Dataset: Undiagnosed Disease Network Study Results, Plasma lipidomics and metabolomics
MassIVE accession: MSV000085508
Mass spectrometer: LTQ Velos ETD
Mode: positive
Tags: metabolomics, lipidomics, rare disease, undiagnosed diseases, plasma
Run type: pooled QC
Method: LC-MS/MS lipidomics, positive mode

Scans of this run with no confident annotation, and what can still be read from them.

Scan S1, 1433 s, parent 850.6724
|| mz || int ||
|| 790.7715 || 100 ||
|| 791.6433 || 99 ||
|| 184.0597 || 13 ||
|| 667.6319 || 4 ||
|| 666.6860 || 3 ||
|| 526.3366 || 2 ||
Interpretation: Composition C50H93NO7P+; not identified further. A better scan would help confirm this. Some main peaks are unassigned, so the spectrum may be mixed.

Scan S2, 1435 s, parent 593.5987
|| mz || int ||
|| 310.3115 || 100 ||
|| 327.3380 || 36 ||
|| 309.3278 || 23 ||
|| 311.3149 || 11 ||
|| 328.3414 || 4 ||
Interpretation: Likely CCCCCCCCCCCCCCCCCC(=O)NCCNC(=O)CCCCCCCCCCCCCCCCC or a close isomer (C38H76N2O2, [M+H]+). Likely class: Fatty Acyls. Confidence 0.75.
Annotated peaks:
- 309.3278 C20H41N2+
- 310.3115 C20H40NO+
- 327.3380 C20H43N2O+
Candidates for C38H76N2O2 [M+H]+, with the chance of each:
- CCCCCCCCCCCCCCCCCC(=O)NCCNC(=O)CCCCCCCCCCCCCCCCC, p=0.75
- something else, p=0.25

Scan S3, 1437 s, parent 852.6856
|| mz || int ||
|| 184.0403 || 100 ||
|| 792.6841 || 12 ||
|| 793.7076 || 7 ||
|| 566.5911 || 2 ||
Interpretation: Likely the lipid PC O-42:4 (C50H94NO7P, [M+H]+). A better scan would help confirm this. Confidence 0.71.
Annotated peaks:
- 184.0403 C11H6NO2+

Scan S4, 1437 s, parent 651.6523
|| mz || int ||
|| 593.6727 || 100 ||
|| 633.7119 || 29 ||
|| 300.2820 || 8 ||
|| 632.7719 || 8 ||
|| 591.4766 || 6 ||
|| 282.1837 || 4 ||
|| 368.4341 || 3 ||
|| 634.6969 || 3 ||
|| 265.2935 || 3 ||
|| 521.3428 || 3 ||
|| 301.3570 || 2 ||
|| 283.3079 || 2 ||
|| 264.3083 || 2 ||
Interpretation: Likely inorganic or metal-containing ion. A better scan would help confirm this. Confidence 0.78.

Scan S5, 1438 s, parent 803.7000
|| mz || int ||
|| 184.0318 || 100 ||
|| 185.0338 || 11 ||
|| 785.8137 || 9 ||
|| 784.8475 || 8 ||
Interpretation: Best ion formula, uncertain: C46H96N2O6P+. A better scan would help confirm this.

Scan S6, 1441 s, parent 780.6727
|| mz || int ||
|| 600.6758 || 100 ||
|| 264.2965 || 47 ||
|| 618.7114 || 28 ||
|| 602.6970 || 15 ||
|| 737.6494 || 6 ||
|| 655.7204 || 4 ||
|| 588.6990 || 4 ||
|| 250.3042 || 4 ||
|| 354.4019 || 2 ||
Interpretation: Composition C47H90NO7+; not identified further. A better scan would help confirm this.

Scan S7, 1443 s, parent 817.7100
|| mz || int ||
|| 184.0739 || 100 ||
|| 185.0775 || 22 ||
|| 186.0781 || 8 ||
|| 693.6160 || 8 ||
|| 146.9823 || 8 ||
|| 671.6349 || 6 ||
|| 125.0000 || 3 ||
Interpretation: A weak lead: SM 42:1;O2, C47H95N2O6P, [M+H]+. What was isolated is the M+2 isotope of that ion. Confidence 0.50.

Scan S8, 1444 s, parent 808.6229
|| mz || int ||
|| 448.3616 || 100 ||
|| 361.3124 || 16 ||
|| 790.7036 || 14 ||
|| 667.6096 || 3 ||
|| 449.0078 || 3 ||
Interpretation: Composition C47H87NO7P+; not identified further. A better scan would help confirm this.

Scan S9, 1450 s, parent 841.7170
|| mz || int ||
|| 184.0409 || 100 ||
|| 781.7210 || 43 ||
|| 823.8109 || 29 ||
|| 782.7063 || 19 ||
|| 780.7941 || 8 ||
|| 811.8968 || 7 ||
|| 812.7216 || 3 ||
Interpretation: Composition C49H98N2O6P+; not identified further. A better scan would help confirm this.

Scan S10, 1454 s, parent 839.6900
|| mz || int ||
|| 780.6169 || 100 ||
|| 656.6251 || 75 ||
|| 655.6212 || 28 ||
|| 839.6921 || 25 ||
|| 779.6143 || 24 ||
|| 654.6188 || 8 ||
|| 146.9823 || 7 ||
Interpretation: Composition C47H95N2NaO6P+; not identified further. What was isolated is the M+2 isotope of that ion. Confidence 0.92.

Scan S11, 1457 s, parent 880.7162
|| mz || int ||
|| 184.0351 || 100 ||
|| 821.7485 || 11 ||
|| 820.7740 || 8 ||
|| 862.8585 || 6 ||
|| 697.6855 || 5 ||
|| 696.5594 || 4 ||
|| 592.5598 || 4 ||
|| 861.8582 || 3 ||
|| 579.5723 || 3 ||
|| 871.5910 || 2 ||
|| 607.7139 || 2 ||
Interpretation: Best ion formula, uncertain: C52H99NO7P+. A better scan would help confirm this.

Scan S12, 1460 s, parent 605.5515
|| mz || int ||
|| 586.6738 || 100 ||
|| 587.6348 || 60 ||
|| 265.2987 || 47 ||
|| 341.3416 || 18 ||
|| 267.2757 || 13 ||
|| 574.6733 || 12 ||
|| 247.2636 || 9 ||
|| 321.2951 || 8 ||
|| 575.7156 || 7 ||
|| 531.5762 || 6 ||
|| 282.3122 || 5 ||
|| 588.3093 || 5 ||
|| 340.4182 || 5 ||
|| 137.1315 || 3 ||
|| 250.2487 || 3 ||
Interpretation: Best ion formula, uncertain: C39H73O4+. A better scan would help confirm this.

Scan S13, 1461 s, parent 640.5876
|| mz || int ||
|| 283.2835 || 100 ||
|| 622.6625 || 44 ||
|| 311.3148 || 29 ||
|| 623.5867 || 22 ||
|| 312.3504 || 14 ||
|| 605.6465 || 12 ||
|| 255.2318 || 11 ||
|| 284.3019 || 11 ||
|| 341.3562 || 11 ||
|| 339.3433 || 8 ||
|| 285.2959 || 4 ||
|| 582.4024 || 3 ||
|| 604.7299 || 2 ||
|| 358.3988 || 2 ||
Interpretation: Best ion formula, uncertain: C39H78NO5+. A better scan would help confirm this.

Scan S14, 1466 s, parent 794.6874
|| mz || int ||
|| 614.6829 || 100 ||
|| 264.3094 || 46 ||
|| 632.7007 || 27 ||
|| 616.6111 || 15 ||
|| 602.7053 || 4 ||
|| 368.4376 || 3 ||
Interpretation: Best ion formula, uncertain: C48H92NO7+. A better scan would help confirm this.

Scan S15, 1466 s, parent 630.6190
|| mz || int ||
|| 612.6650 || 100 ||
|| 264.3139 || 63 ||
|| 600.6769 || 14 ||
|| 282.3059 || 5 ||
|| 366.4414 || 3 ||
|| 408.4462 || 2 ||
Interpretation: Likely inorganic or metal-containing ion. Confidence 0.80.

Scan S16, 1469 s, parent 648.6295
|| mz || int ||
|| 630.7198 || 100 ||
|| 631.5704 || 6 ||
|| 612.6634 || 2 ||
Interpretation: Best ion formula, uncertain: C42H82NO3+. Another ion of the same compound would help confirm this. Some main peaks are unassigned, so the spectrum may be mixed.

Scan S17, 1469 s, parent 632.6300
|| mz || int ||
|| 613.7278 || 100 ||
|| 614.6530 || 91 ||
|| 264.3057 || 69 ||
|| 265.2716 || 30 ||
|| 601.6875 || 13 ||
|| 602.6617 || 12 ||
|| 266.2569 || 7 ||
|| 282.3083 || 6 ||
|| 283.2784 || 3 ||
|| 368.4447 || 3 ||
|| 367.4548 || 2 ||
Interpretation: Likely inorganic or metal-containing ion. A better scan would help confirm this. Confidence 0.78.

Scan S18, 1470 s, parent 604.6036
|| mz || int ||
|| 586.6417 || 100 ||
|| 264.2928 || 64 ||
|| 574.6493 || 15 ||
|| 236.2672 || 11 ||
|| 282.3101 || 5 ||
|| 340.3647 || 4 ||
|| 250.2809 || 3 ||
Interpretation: Best ion formula, uncertain: C40H78NO2+. A better scan would help confirm this. Some main peaks are unassigned, so the spectrum may be mixed.

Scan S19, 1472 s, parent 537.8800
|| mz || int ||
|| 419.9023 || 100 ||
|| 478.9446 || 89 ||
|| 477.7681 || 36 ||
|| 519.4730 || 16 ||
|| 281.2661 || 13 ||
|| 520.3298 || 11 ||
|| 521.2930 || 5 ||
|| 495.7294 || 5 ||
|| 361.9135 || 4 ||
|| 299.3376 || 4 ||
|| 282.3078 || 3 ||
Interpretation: Likely inorganic or metal-containing ion. Confidence 0.80.

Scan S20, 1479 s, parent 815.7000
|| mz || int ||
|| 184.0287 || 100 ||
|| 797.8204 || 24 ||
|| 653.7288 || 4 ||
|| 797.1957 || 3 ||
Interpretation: Likely the lipid SM 42:1;O2 (C47H95N2O6P, [M+H]+). Confidence 0.75.
Annotated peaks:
- 184.0287 C8H9O3P+•

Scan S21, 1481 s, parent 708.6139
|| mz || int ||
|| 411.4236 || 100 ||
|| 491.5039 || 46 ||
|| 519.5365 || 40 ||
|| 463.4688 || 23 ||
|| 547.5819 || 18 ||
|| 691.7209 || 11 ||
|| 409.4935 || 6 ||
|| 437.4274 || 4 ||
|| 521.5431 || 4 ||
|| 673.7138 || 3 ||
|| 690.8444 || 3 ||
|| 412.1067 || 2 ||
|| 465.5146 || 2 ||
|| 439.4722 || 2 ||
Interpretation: Composition C43H82NO6+; not identified further. A better scan would help confirm this.

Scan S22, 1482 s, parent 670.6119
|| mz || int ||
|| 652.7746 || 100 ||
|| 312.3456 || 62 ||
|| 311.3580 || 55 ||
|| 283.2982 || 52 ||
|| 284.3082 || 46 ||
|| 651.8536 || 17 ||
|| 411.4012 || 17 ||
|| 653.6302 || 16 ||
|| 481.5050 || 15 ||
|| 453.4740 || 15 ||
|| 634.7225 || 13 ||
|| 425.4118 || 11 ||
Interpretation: Best ion formula, uncertain: C42H81NNaO3+. Another ion of the same compound would help confirm this.
